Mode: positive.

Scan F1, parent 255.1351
[57.0705,9.1] "C4H9+", [60.9169,5.3], [84.9156,6.0], [122.0706,7.8] "C6H8N3+", [173.0819,11.4] "C9H9N4+", [187.0983,9.5] "C10H11N4+", [200.0919,6.1], [214.1085,25.6] "C11H12N5+", [215.1167,10.8] "C11H13N5+•", [228.1218,7.1], [255.1360,100.0] "C13H15N6+ (precursor)"
-> Tentative composition C13H15N6+. Observed at 11.4 min.

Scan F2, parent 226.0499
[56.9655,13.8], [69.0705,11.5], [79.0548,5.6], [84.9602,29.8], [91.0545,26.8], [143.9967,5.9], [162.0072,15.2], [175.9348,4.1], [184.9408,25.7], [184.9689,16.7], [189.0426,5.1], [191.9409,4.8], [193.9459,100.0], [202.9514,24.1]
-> Likely inorganic or metal-containing ion. Observed at 5.3 min.

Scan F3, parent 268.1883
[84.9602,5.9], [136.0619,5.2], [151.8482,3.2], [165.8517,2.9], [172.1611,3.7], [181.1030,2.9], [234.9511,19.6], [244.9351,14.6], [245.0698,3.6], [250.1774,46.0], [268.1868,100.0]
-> Losses from the precursor: H2O to 250.1774. Fragments with one fitting formula: 136.0619 C5H6N5+. Observed at 4.9 min.

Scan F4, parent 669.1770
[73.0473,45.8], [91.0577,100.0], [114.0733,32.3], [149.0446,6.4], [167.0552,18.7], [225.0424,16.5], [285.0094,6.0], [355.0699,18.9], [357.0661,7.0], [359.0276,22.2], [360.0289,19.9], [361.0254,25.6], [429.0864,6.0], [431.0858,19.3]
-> Likely siloxane background ion. Observed at 11.5 min.

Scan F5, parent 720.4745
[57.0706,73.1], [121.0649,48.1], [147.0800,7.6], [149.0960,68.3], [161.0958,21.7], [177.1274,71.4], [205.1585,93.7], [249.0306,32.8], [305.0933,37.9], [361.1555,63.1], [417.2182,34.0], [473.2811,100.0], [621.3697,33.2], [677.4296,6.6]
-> Fragments with one fitting formula: 121.0649 C8H9O+, 57.0706 C4H9+. Observed at 9.8 min.

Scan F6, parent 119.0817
[59.0610,100.0] "C2H7N2+", [65.0391,10.0], [73.0845,14.6], [78.0109,4.0], [78.0344,5.0], [85.0764,3.5], [87.0556,21.0] "C3H7N2O+", [91.0547,4.9], [92.0372,13.0], [92.0500,19.8], [96.0446,16.4], [110.0597,4.5]
-> Tentative composition C4H11N2O2+. Observed at 11.9 min.

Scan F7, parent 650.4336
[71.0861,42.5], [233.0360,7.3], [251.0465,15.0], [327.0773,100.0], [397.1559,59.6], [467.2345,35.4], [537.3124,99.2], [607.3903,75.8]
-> Candidate ion formulas, none certain: C40H61NO4P+ (92% of fragment height). Fragments with one fitting formula: 71.0861 C5H11+. Observed at 10.5 min.

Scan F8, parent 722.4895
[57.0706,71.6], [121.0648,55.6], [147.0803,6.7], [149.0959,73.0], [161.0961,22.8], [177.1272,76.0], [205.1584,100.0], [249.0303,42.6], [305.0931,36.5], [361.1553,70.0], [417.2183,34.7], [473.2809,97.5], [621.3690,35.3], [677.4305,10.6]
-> Fragments with one fitting formula: 121.0648 C8H9O+, 57.0706 C4H9+. Observed at 9.8 min.

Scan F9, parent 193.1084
[59.0498,58.3] "C3H7O+", [83.0608,52.4] "C4H7N2+", [95.0606,54.4] "C5H7N2+", [97.0761,69.3] "C5H9N2+", [109.0764,100.0] "C6H9N2+", [110.0718,70.9] "C5H8N3+", [111.0915,75.4] "C6H11N2+", [124.0869,62.3] "C6H10N3+", [134.0710,50.1] "C7H8N3+", [150.1023,97.4] "C8H12N3+", [151.0975,69.9] "C7H11N4+", [152.1178,52.9], [176.1171,75.2], [193.1091,92.7] "C9H13N4O+ (precursor)"
-> Tentative composition C9H13N4O+. Another ion of the same compound would help confirm this. Observed at 11.2 min.

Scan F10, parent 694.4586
[57.0706,72.1] "C4H9+", [121.0650,52.7] "C8H9O+", [147.0806,4.9] "C10H11O+", [149.0960,75.0] "C10H13O+", [161.0960,28.0] "C11H13O+", [177.1273,74.8] "C12H17O+", [205.1584,96.1] "C14H21O+", [249.0307,29.4] "C12H10O4P+", [305.0933,39.5] "C16H18O4P+", [361.1562,66.2] "C20H26O4P+", [417.2180,33.5] "C24H34O4P+", [473.2808,100.0] "C28H42O4P+", [621.3690,33.7] "C38H54O5P+", [677.4290,6.1]
-> Tentative composition C42H65NO5P+. Another ion of the same compound would help confirm this. Observed at 9.8 min.

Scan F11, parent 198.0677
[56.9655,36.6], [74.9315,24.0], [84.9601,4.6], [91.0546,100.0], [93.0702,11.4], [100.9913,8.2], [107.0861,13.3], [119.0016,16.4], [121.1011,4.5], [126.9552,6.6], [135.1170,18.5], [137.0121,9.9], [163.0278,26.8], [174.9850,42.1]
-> Tentative composition C10H13ClNO+. Observed at 5.7 min.

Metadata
MS platform: Q Exactive Plus
Run details: setting: city: Norman; state: OK; extract: methanol/dichloromethane/ethyl acetate/acetonitrile 1:1:1:1; material: backyard soil; method: C18 reverse phase, positive mode, Q Exactive Plus
Data set: Universtiy of Oklahoma USA soils 2019
Keywords: soil, citizen science
